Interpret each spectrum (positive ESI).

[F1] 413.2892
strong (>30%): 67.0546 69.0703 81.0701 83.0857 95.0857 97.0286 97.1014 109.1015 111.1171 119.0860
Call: Ion formula probably C23H41O6+. RT 295 s.
Peaks: 67.0546 C5H7+ | 69.0703 C5H9+ | 81.0701 C6H9+ | 83.0857 C6H11+ | 95.0857 C7H11+ | 97.0286 C5H5O2+ | 97.1014 C7H13+ | 109.1015 C8H13+ | 111.1171 C8H15+ | 119.0860 C9H11+

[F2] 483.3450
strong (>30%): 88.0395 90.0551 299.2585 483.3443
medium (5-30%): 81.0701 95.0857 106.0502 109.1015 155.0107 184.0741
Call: Fragments with one fitting formula: 109.1015 C8H13+, 106.0502 C3H8NO3+, 95.0857 C7H11+, 90.0551 C3H8NO2+, 88.0395 C3H6NO2+, 81.0701 C6H9+. Ranked ion formulas (unconfirmed): C26H47N2O6+ (90% of fragment height). RT 296 s.

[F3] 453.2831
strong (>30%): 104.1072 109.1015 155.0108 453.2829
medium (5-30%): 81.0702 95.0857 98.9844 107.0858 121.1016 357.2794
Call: Fragments with one fitting formula: 121.1016 C9H13+, 109.1015 C8H13+, 107.0858 C8H11+, 104.1072 C5H14NO+, 95.0857 C7H11+, 81.0702 C6H9+. Possible markers: 104.1072 (choline). RT 296 s.

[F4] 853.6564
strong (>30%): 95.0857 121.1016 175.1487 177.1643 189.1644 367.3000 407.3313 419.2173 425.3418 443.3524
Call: Fragments with one fitting formula: 121.1016 C9H13+, 95.0857 C7H11+. RT 296 s.

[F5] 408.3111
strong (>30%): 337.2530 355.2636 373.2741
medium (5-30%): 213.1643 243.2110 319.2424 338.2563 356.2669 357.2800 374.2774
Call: Tentatively 7alpha-hydroxy-3-oxo-5beta-cholan-24-oate, CC(CCC(=O)O)C1CCC2C3C(O)CC4CC(=O)CCC4(C)C3CCC12C or a related isomer (C24H38O4, [M+NH4]+). Class: Steroids and steroid derivatives. RT 297 s.
Structure candidates for C24H38O4 [M+NH4]+, most likely first: Apocholic acid, CC(CCC(=O)O)C1CCC2=C3CCC4CC(O)CCC4(C)C3CC(O)C21C: 30% | 7alpha-hydroxy-3-oxo-5beta-cholan-24-oate, CC(CCC(=O)O)C1CCC2C3C(O)CC4CC(=O)CCC4(C)C3CCC12C: 12% | none of these: 58%
Peaks: 213.1643 C16H21+ | 243.2110 C18H27+ | 319.2424 C24H31+ (H11NO4 lost) | 337.2530 C24H33O+ (H9NO3 lost) | 355.2636 C24H35O2+ (2 H2O + NH3 lost) | 373.2741 C24H37O3+ (H2O + NH3 lost)

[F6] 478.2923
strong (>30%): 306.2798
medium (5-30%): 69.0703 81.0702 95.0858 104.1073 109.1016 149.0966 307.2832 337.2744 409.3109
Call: Tentatively GP-NAE 18:2, CCCCCC=CCC=CCCCCCCCC(=O)NCCOP(=O)(O)OCC(O)CO or a related isomer (C23H44NO7P, [M+H]+). Class: Glycerophospholipids. RT 298 s.
Structure candidates for C23H44NO7P [M+H]+, most likely first: GP-NAE 18:2, CCCCCC=CCC=CCCCCCCCC(=O)NCCOP(=O)(O)OCC(O)CO: 53% | none of these: 47%
Peaks: 69.0703 C5H9+ | 81.0702 C6H9+ | 95.0858 C7H11+ | 104.1073 C5H14NO+ | 109.1016 C8H13+ | 149.0966 C10H13O+ | 306.2798 C20H36NO+ | 337.2744 C21H37O3+

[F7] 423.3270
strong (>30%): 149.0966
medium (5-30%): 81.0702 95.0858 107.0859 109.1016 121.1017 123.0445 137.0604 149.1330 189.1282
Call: Ion formula probably C29H43O2+. RT 299 s.
Peaks: 81.0702 C6H9+ | 95.0858 C7H11+ | 107.0859 C8H11+ | 109.1016 C8H13+ | 121.1017 C9H13+ | 123.0445 C7H7O2+ | 137.0604 C8H9O2+ | 149.0966 C10H13O+ | 149.1330 C11H17+ | 189.1282 C13H17O+

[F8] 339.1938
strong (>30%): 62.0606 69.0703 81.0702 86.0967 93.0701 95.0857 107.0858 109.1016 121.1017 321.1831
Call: Neutral losses: H2O to 321.1831. Fragments with one fitting formula: 121.1017 C9H13+, 109.1016 C8H13+, 107.0858 C8H11+, 95.0857 C7H11+, 93.0701 C7H9+, 86.0967 C5H12N+, 81.0702 C6H9+, 69.0703 C5H9+, 62.0606 C2H8NO+. Possible markers: 86.0967 (leucine or isoleucine immonium). RT 302 s.

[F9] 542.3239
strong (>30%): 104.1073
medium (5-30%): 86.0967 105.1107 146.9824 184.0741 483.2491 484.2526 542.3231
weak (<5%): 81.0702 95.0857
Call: Ion C26H50NNaO7P+, likely [M+Na]+ of C26H50NO7P; structure open. Class: Glycerophospholipids. RT 302 s.
Peaks: 86.0967 C5H12N+ | 104.1073 C5H14NO+ | 146.9824 C2H5NaO4P+ | 483.2491 C23H41NaO7P+ (C3H9N lost) | 542.3231 precursor

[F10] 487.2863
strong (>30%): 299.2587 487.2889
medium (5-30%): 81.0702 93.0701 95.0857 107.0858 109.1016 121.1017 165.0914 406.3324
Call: Fragments with one fitting formula: 121.1017 C9H13+, 109.1016 C8H13+, 107.0858 C8H11+, 95.0857 C7H11+, 93.0701 C7H9+, 81.0702 C6H9+. RT 304 s.

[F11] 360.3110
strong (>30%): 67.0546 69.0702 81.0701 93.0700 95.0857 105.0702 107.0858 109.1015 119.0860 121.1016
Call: Ion formula probably C20H42NO4+. RT 310 s.
Peaks: 67.0546 C5H7+ | 69.0702 C5H9+ | 81.0701 C6H9+ | 93.0700 C7H9+ | 95.0857 C7H11+ | 105.0702 C8H9+ | 107.0858 C8H11+ | 109.1015 C8H13+ | 119.0860 C9H11+ | 121.1016 C9H13+

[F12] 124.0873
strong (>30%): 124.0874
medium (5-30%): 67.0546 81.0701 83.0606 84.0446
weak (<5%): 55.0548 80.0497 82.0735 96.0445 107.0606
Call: Ion C6H10N3+, likely [M+H]+ of C6H9N3; structure open. RT 310 s.

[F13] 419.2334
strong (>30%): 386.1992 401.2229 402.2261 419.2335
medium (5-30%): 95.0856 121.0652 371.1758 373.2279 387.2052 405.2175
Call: Ion formula probably C26H31N2O3+. RT 310 s.
Peaks: 95.0856 C7H11+ | 121.0652 C8H9O+ | 371.1758 C24H23N2O2+ (C2H8O lost) | 373.2279 C25H29N2O+ (CH2O2 lost) | 386.1992 C25H26N2O2+• | 401.2229 C26H29N2O2+ (H2O lost) | 405.2175 C25H29N2O3+ (CH2 lost) | 419.2335 precursor

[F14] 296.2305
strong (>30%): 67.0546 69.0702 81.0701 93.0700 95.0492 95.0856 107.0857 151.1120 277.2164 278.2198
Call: Ion C18H31O3+, likely [M+H]+ of C18H30O3; structure open. What was isolated is the M+1 isotope of that ion. RT 318 s.

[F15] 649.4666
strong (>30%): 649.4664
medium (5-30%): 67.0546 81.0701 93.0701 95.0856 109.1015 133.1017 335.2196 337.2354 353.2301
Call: Fragments with one fitting formula: 133.1017 C10H13+, 109.1015 C8H13+, 95.0856 C7H11+, 93.0701 C7H9+, 81.0701 C6H9+, 67.0546 C5H7+. RT 318 s.

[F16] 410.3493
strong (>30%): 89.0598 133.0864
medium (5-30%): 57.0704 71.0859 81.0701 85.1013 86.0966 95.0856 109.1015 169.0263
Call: Fragments with one fitting formula: 133.0864 C6H13O3+, 109.1015 C8H13+, 95.0856 C7H11+, 89.0598 C4H9O2+, 86.0966 C5H12N+, 85.1013 C6H13+, 81.0701 C6H9+, 71.0859 C5H11+, 57.0704 C4H9+. Possible markers: 133.0864 (polyethylene glycol unit), 89.0598 (polyethylene glycol unit), 86.0966 (leucine or isoleucine immonium). RT 322 s.

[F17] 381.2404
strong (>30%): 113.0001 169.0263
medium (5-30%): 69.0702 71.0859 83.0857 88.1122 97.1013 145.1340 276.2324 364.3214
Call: Fragments with one fitting formula: 145.1340 C7H17N2O+, 97.1013 C7H13+, 88.1122 C5H14N+, 83.0857 C6H11+, 71.0859 C5H11+, 69.0702 C5H9+. RT 322 s.

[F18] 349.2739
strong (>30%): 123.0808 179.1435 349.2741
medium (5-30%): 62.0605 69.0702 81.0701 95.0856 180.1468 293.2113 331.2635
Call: Tentatively 12,15-Epoxy-13,14-dimethyleicosa-10,12,14-trienoic acid, CCCCCc1oc(C=CCCCCCCCCC(=O)O)c(C)c1C or a related isomer (C22H36O3, [M+H]+). RT 324 s.
Structure candidates for C22H36O3 [M+H]+, most likely first: 12,15-Epoxy-13,14-dimethyleicosa-10,12,14-trienoic acid, CCCCCc1oc(C=CCCCCCCCCC(=O)O)c(C)c1C: 53% | none of these: 47%
Peaks: 69.0702 C5H9+ | 81.0701 C6H9+ | 95.0856 C7H11+ | 123.0808 C8H11O+ | 179.1435 C12H19O+ | 293.2113 C18H29O3+ (C4H8 lost) | 331.2635 C22H35O2+ (H2O lost) | 349.2741 precursor

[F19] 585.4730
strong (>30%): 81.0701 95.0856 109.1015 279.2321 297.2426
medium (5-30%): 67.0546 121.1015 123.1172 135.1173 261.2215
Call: Ion formula probably C34H65O7+. RT 327 s.
Peaks: 67.0546 C5H7+ | 81.0701 C6H9+ | 95.0856 C7H11+ | 109.1015 C8H13+ | 121.1015 C9H13+ | 123.1172 C9H15+ | 135.1173 C10H15+ | 261.2215 C18H29O+ | 279.2321 C18H31O2+ | 297.2426 C18H33O3+

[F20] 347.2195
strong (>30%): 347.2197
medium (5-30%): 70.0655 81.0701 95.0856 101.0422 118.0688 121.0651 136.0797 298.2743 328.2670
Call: Fragments with one fitting formula: 121.0651 C8H9O+, 95.0856 C7H11+, 81.0701 C6H9+, 70.0655 C4H8N+. Possible markers: 70.0655 (proline immonium). RT 327 s.

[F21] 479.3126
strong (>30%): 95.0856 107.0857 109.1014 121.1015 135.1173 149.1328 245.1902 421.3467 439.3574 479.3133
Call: Fragments with one fitting formula: 149.1328 C11H17+, 135.1173 C10H15+, 121.1015 C9H13+, 109.1014 C8H13+, 107.0857 C8H11+, 95.0856 C7H11+. RT 331 s.

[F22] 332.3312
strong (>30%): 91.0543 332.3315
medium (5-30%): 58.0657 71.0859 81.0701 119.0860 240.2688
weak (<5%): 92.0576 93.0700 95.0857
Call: [M]+ of C23H42N; probably Benzyl-dimethyl-tetradecylammonium, CCCCCCCCCCCCCC[N+](C)(C)Cc1ccccc1 or a near isomer. Class: Benzene and substituted derivatives. RT 332 s.
Structure candidates for C23H42N [M]+, most likely first: Benzyl-dimethyl-tetradecylammonium, CCCCCCCCCCCCCC[N+](C)(C)Cc1ccccc1: 87% | none of these: 13%
Peaks: 58.0657 C3H8N+ | 71.0859 C5H11+ | 81.0701 C6H9+ | 91.0543 C7H7+ | 93.0700 C7H9+ | 95.0857 C7H11+ | 119.0860 C9H11+ | 240.2688 C16H34N+ (C7H8 lost) | 332.3315 precursor

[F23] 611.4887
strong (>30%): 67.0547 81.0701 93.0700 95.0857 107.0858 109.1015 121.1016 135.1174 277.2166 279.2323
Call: Ion formula probably C36H67O7+. RT 334 s.
Structure candidates for C36H68O8 [M+H-H2O]+, most likely first: CCCCCC=CCC(O)C(O)CCCCCCCC(=O)OC(CCCCCCCC(=O)O)C(O)CCCCCCCCO (in silico): 7% | CCCCCC=CCC(O)C(O)CCCCCCCC(=O)OC(CCCCCCCC(=O)O)C(O)CC(O)CCCCCC (in silico): 6% | none of these: 87%
Peaks: 67.0547 C5H7+ | 81.0701 C6H9+ | 93.0700 C7H9+ | 95.0857 C7H11+ | 107.0858 C8H11+ | 109.1015 C8H13+ | 121.1016 C9H13+ | 135.1174 C10H15+ | 277.2166 C18H29O2+ | 279.2323 C18H31O2+

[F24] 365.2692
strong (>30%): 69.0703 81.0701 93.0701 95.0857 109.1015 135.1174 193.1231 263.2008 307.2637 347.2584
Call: Neutral losses: H2O to 347.2584. Fragments with one fitting formula: 135.1174 C10H15+, 109.1015 C8H13+, 95.0857 C7H11+, 93.0701 C7H9+, 81.0701 C6H9+, 69.0703 C5H9+. RT 337 s.

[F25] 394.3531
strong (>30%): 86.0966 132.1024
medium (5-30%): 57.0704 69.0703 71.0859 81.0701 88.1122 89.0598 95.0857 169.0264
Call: Ion formula C21H48NO5+; adduct and structure open. Class: Organooxygen compounds. This scan alone may not settle the call. RT 338 s.
Peaks: 57.0704 C4H9+ | 69.0703 C5H9+ | 71.0859 C5H11+ | 81.0701 C6H9+ | 95.0857 C7H11+

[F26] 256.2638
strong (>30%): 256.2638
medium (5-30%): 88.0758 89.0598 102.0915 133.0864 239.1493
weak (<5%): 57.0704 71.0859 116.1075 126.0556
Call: Ion formula C16H34NO+; adduct and structure open. RT 338 s.

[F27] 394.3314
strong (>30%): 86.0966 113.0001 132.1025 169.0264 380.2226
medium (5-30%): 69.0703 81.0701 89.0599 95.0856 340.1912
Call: A weak lead: FA 18:2 amide of leucine, C24H43NO3, [M+H]+. RT 340 s.
Peaks: 69.0703 C5H9+ | 81.0701 C6H9+ | 86.0966 C5H12N+ | 95.0856 C7H11+ | 132.1025 C6H14NO2+

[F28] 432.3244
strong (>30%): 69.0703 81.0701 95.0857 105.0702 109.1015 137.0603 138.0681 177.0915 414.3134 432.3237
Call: Neutral losses: H2O to 414.3134. Ranked ion formulas (unconfirmed): C25H42N3O3+ (100% of fragment height). If right, neutral C25H41N3O3, [M+H]+. Under C25H42N3O3+: peaks explained: 414.3134 C25H40N3O2+, 177.0915 C11H13O2+, 137.0603 C8H9O2+, 109.1015 C8H13+, 105.0702 C8H9+, 95.0857 C7H11+, 81.0701 C6H9+, 69.0703 C5H9+. RT 341 s.

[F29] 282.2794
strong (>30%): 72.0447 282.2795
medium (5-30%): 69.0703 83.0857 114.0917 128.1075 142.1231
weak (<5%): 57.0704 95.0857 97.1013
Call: A weak lead: FA 16:1 amide of dimethylamine, C18H35NO, [M+H]+. RT 343 s.
Peaks: 57.0704 C4H9+ | 69.0703 C5H9+ | 72.0447 C3H6NO+ | 83.0857 C6H11+ | 95.0857 C7H11+ | 97.1013 C7H13+ | 114.0917 C6H12NO+ | 128.1075 C7H14NO+ | 142.1231 C8H16NO+ | 282.2795 precursor

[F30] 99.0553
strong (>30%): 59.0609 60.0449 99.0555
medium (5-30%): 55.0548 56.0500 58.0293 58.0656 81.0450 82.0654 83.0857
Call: Ion C4H7N2O+, likely [M+H]+ of C4H6N2O; structure open. RT 344 s.
Peaks: 56.0500 C3H6N+ (HNCO lost) | 58.0293 C2H4NO+ (C2H3N lost) | 60.0449 C2H6NO+ (C2HN lost) | 81.0450 C4H5N2+ (H2O lost) | 99.0555 precursor

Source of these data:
Organism or sample type: Mus musculus
Instrument: Q Exactive
Preparation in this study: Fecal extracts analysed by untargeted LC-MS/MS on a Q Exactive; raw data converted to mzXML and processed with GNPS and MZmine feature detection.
Run details: material: feces
Project: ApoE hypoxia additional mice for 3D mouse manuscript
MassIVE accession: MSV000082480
